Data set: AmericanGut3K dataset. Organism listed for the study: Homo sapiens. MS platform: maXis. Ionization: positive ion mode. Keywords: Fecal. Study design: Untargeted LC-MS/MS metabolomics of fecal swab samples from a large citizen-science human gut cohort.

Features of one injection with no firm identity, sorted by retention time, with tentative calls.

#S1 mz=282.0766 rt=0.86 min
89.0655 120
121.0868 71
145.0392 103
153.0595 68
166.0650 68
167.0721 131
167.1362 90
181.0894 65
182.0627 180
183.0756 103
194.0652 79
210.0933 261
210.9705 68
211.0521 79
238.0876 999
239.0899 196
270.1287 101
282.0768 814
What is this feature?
Composition C16H12NO4+; not identified further. A better scan would help confirm this.

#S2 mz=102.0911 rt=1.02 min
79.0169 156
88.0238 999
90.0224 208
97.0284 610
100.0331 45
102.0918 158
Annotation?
Ion formula probably C5H12NO+. A better scan would help confirm this. Much of the strong signal is not assigned to this ion.

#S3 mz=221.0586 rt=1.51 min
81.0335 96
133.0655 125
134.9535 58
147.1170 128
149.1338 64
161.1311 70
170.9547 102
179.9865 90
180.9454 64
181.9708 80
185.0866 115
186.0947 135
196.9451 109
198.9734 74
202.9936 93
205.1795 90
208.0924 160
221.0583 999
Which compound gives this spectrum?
Composition C10H10ClN4+; not identified further. A better scan would help confirm this.

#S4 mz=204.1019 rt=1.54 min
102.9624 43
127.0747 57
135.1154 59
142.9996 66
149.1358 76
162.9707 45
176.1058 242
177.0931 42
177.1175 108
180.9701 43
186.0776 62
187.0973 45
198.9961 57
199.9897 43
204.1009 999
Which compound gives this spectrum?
Ion formula probably C12H14NO2+.

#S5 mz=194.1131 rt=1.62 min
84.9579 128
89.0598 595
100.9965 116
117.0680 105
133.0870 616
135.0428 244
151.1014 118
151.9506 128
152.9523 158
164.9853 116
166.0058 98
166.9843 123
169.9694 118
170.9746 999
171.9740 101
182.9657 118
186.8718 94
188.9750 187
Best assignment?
Fragments with one fitting formula: 89.0598 C4H9O2+. Possible markers: 89.0598 (polyethylene glycol unit).

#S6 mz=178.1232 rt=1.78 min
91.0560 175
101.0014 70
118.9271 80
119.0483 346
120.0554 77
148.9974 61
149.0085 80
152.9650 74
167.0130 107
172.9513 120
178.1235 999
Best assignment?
Ion formula probably C11H16NO+.

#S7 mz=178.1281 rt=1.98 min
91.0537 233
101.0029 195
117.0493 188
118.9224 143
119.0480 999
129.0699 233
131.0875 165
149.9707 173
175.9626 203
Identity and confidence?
No annotation.

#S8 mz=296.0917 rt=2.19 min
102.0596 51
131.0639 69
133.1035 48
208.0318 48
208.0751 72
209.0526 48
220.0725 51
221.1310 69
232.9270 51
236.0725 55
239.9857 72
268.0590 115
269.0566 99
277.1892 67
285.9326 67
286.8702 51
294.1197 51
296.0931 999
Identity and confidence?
Ion formula probably C17H14NO4+.

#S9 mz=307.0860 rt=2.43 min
120.0443 53 C7H6NO+ (piece *c1ccc(NC=O)cc1)
123.0544 13 C6H7N2O+
123.0791 65
124.0866 80 C6H10N3+ (piece *Nc1nc(C)cc(C)n1)
125.0731 16
136.0381 40 C7H6NO2+
138.0561 16
148.0494 56 C7H6N3O+
149.0455 12 C6H5N4O+
183.0842 13 C10H15OS+
184.0049 107
192.1015 14 C11H14NO2+
204.0436 123 C6H10N3O3S+
212.1037 14
213.1131 28 C12H13N4+ (loss of CH2O3S)
214.1178 16
241.1083 73 C13H13N4O+ (loss of H2O2S)
307.0858 999 C13H15N4O3S+ precursor
What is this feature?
Likely Cc1cc(C)nc(NS(=O)(=O)c2ccc(NC=O)cc2)n1 (C13H14N4O3S, [M+H]+). Likely class: Benzene and substituted derivatives.
Ranked candidates for C13H14N4O3S [M+H]+: Cc1cc(C)nc(NS(=O)(=O)c2ccc(NC=O)cc2)n1 (0.70); other (0.30)

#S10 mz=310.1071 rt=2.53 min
167.0706 15
182.0603 165 C12H8NO+
194.0601 17
210.0555 133 C13H8NO2+
210.0921 84 C14H12NO+
211.0939 15
222.0527 14
238.0865 466 C15H12NO2+ (loss of C3H4O2)
239.0907 65
282.0743 164 C16H12NO4+ (loss of C2H4)
283.0752 29
310.1071 999 C18H16NO4+ precursor
What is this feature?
Ion formula probably C18H16NO4+.

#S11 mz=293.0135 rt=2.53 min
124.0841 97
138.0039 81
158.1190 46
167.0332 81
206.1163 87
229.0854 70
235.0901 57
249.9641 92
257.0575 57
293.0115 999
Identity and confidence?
Composition C9H10N4NaO2S2+; not identified further. This ion alone may not settle the call.

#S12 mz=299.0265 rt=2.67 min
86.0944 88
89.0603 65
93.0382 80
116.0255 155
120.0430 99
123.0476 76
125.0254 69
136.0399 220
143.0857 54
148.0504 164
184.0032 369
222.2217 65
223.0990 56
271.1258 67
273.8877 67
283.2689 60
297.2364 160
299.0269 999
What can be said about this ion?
Ion formula probably C10H11N4O3S2+. A better scan would help confirm this.

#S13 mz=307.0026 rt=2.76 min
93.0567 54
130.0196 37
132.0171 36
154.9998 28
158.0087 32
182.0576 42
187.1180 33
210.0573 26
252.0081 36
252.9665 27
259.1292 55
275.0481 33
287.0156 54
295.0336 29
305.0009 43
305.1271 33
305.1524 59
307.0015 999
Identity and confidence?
Composition C10H9ClN4NaO2S+; not identified further. This ion alone may not settle the call.

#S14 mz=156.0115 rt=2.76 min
80.0503 75 C5H6N+ (loss of CO2S)
81.0717 36
92.0500 734 C6H6N+ (piece *c1ccc(N)cc1)
108.0446 999 C6H6NO+ (loss of OS)
109.0469 120
110.0575 70
120.0555 113
122.1315 45
131.9712 41
133.9600 39
156.0123 693 C6H6NO2S+ precursor
Which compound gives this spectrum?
Likely Sulfanilic acid, Nc1ccc(S(=O)(=O)O)cc1 (C6H7NO3S, [M+H-H2O]+).
Ranked candidates for C6H7NO3S [M+H-H2O]+: Sulfanilic acid, Nc1ccc(S(=O)(=O)O)cc1 (0.86); other (0.14)

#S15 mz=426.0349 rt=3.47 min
140.0169 88 C6H6NOS+
156.0116 999 C6H6NO2S+
170.9946 139
183.0919 88 C12H11N2+
189.0388 92
247.0522 116 C12H11N2O2S+
267.0169 88
285.0095 102 C9H9N4O3S2+
311.0173 649
313.0149 119
329.0292 639 C15H11N3O2S2+•
367.0331 160 C14H15N4O2S3+ (loss of CHNO2)
382.1463 92
385.0450 296
386.0387 102
403.0508 160
424.1603 105
426.0351 992 C15H16N5O4S3+ precursor
What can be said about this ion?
Likely formula C15H15N5O4S3 ([M+H]+, ion C15H16N5O4S3+). A better scan would help confirm this.
Ranked candidates for C15H15N5O4S3 [M+H]+: Cc1nnc(NS(=O)(=O)c2ccc(NS(=O)(=O)c3ccc(N)cc3)cc2)s1 (in silico) (0.16); other (0.84)
